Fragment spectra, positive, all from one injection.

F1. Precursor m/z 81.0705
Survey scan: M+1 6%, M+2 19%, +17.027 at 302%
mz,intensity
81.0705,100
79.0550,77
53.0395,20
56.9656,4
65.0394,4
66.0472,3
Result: Losses from the precursor: C2H4 to 53.0395. Small ions: 79.0550 C6H7+, 65.0394 C5H5+. No confident formula. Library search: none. Eluted at 435 s. Collision energy 40.

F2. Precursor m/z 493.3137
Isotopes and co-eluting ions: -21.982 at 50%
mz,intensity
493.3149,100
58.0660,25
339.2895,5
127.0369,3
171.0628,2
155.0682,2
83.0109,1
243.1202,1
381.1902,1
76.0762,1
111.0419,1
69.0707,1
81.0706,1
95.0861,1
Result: Composition C26H46NaO7+; not identified further. This scan alone may not settle the call. Eluted at 435 s. Collision energy 40.

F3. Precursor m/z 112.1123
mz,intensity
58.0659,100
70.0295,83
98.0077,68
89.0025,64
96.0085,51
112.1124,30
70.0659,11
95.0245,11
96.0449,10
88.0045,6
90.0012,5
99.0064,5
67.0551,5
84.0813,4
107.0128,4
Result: Best ion formula, uncertain: C7H14N+. This scan alone may not settle the call. Much of the strong signal is not assigned to this ion. The spectrum may be mixed. Eluted at 436 s. Collision energy 40.

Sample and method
Species: Mus musculus
Mass spectrometer: ABI Sciex 5600 TripleTOF
This injection: treatment: ovariectomy plus saline injection; material: Feces; sample source: feces; chromatography: Reversed phase; ACQUITY UPLC BEH C18 (100 x 2.1mm,1.7um)
Dataset: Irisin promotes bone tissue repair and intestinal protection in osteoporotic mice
